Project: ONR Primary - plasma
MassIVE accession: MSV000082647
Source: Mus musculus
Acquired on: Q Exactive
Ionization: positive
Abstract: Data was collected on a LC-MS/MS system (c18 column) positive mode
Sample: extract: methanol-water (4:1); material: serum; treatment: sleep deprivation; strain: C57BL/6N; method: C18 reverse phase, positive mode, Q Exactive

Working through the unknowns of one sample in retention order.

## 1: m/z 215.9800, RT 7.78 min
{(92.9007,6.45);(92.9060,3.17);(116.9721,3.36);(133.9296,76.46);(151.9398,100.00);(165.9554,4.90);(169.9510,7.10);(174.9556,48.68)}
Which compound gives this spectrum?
Likely inorganic or metal-containing ion. (p = 0.80)

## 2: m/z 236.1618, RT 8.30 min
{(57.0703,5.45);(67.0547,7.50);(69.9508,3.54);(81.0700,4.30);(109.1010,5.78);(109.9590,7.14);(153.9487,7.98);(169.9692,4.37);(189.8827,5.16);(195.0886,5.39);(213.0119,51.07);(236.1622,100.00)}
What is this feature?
Small ions: 109.1010 C8H13+, 81.0700 C6H9+, 67.0547 C5H7+, 57.0703 C4H9+.

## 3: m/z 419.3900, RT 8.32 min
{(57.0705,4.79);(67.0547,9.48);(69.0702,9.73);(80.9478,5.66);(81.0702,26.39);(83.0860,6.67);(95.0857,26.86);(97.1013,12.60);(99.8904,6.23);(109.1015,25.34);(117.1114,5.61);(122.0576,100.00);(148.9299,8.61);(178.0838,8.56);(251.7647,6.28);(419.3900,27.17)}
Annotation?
Small ions: 109.1015 C8H13+, 97.1013 C7H13+, 95.0857 C7H11+, 83.0860 C6H11+, 81.0702 C6H9+, 69.0702 C5H9+, 67.0547 C5H7+.

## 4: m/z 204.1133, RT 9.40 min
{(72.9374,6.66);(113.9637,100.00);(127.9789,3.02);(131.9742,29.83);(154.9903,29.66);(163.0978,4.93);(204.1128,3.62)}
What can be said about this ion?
Tentative composition C11H14N3O+. The call may need more than this one scan. Much of the strong signal is not assigned to this ion.

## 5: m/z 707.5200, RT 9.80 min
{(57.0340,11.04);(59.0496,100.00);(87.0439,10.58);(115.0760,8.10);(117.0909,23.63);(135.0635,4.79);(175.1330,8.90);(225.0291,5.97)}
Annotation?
Tentative formulas, best first: C40H71N2O8+ (score 0.62, explains 93%). Assuming C40H71N2O8+: fragments: 117.0909 C6H13O2+, 59.0496 C3H7O+.

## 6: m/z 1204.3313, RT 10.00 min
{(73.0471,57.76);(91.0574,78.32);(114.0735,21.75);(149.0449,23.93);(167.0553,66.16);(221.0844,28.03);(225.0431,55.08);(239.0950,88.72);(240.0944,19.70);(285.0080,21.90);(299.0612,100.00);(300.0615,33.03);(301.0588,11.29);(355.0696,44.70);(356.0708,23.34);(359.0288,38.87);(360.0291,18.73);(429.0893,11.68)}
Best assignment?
Likely siloxane background ion. (p = 0.95)

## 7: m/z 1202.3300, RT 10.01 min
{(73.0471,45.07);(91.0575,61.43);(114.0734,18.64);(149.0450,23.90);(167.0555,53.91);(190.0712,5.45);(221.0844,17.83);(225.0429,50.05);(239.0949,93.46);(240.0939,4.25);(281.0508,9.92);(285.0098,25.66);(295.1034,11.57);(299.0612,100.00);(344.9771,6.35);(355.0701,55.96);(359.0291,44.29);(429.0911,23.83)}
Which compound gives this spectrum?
Likely siloxane background ion. (p = 0.95)

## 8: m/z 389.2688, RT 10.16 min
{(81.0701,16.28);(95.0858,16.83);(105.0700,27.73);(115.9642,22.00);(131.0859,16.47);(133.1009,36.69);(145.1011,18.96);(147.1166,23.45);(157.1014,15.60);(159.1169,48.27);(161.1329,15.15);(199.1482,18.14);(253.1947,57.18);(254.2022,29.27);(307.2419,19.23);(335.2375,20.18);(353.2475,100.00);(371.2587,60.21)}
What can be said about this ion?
Assigned ions: 371.2587 C24H35O3+, 353.2475 C24H33O2+, 253.1947 C19H25+. [M+H-2H2O]+ of C24H40O6; probably CC(CCC(=O)O)C1CCC2C3C(O)C(O)C4CC(O)CCC4(C)C3CC(O)C12C or a near isomer. Likely class: Steroids and steroid derivatives. (p = 0.79).
Ranked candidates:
  3beta,7alpha,12alpha-Trihydroxychol-5-en-24-oic Acid, CC(CCC(=O)O)C1CCC2C3C(O)C=C4CC(O)CCC4(C)C3CC(O)C12C as [M+H-H2O]+: 0.11
  CC(CCC(=O)O)C1CCC2C3C(O)C(O)C4CC(O)CCC4(C)C3CC(O)C12C as [M+H-2H2O]+: 0.05
  CC(CCC(=O)O)C1CCC2C3C(=O)C(O)C4CC(O)CCC4(C)C3CCC12C as [M+H-H2O]+: 0.04
  not listed: 0.80

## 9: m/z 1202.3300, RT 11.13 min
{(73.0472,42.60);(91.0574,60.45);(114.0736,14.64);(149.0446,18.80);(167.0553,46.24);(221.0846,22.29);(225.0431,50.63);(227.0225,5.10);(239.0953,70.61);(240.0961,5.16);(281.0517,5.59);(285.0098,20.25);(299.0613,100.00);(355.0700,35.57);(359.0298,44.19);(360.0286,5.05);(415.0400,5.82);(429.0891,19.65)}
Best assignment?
Likely siloxane background ion. (p = 0.95)

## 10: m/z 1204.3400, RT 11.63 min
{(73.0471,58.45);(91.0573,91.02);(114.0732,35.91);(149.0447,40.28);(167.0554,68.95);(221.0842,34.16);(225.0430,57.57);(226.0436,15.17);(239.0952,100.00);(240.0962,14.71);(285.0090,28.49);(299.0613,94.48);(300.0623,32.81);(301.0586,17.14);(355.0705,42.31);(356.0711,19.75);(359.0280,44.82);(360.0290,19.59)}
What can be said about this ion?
Likely siloxane background ion. (p = 0.95)

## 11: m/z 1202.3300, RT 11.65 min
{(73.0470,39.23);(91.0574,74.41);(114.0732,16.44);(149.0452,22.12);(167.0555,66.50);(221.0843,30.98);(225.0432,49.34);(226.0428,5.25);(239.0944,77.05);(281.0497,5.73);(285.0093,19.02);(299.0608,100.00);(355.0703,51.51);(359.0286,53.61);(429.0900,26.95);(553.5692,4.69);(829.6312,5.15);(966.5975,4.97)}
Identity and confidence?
Likely siloxane background ion. (p = 0.95)
